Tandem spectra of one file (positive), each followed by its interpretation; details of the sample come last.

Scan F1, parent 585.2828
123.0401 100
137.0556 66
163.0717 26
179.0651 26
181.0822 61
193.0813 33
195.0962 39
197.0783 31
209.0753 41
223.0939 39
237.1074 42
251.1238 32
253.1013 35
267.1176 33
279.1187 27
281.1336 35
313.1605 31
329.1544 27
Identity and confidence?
Ranked ion formulas (unconfirmed): C27H46NaO12+ 0.10. Elutes at 12.9 min.

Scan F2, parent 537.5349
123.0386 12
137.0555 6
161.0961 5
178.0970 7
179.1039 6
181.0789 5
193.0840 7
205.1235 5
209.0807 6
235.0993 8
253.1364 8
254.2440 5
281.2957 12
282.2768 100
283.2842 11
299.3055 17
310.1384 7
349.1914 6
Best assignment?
C34H69N2O2+; most likely C34H68N2O2 as [M+H]+. No structure assigned. A better scan would help confirm this. Confidence 0.71. Elutes at 10.6 min.
Candidates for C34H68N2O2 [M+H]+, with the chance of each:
N-[2-(hexadecanoylamino)ethyl]hexadecanamide, CCCCCCCCCCCCCCCC(=O)NCCNC(=O)CCCCCCCCCCCCCCC: 0.25
something else: 0.75

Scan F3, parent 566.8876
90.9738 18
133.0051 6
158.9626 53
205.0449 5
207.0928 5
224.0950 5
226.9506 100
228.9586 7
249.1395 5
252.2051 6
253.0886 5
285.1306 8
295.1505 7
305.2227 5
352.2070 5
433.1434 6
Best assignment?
Likely inorganic or metal-containing ion. Confidence 0.80. Elutes at 13.2 min.

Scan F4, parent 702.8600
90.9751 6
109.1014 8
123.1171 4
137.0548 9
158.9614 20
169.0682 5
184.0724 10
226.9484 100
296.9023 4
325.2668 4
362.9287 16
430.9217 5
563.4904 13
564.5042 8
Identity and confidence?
Probably not a sample metabolite as such: salt cluster ion, C7H14O21P2Na9+. A better scan would help confirm this. Confidence 0.76. Elutes at 13.2 min.

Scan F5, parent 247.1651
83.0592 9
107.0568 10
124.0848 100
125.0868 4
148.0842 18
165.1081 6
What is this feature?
Best ion formula, uncertain: C12H19N6+. Confidence 0.74. Elutes at 13.3 min.

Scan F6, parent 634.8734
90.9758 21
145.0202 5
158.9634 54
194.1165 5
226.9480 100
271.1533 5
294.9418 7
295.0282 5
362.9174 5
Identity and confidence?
Likely inorganic or metal-containing ion. Confidence 0.80. Elutes at 13.2 min.

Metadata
Mass spectrometer: maXis
This injection: method: LC-MS maXis; run type: blank
Data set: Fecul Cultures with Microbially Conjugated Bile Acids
